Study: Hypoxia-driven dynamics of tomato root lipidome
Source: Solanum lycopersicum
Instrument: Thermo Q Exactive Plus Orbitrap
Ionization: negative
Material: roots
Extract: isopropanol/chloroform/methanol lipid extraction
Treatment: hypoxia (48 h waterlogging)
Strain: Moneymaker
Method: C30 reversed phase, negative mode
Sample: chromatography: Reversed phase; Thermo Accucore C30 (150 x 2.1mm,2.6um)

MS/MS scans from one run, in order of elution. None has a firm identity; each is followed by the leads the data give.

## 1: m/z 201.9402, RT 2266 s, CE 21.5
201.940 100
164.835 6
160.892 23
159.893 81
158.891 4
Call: Reads as inorganic or metal-containing ion.

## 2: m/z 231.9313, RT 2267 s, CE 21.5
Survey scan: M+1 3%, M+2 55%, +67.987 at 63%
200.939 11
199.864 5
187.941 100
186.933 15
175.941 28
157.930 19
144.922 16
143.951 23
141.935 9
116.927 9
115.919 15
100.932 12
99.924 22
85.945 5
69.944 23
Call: Reads as inorganic or metal-containing ion.

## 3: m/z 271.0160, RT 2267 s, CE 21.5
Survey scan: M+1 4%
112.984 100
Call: Reads as inorganic or metal-containing ion.

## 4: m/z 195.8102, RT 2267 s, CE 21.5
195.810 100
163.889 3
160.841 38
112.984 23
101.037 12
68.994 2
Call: Reads as inorganic or metal-containing ion.

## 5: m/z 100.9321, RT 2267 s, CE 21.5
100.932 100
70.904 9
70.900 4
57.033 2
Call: Reads as inorganic or metal-containing ion. This scan alone may not settle the call.

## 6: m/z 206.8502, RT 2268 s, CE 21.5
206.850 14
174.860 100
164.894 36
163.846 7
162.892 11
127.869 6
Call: Reads as inorganic or metal-containing ion. The spectrum may be mixed.

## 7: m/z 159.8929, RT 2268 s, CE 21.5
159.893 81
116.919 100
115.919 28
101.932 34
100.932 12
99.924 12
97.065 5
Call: Reads as inorganic or metal-containing ion. The spectrum may be mixed.

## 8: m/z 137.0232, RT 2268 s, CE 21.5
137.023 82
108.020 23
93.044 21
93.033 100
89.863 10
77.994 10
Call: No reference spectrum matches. No formula scored well. Neutral losses: CO2 to 93.033.
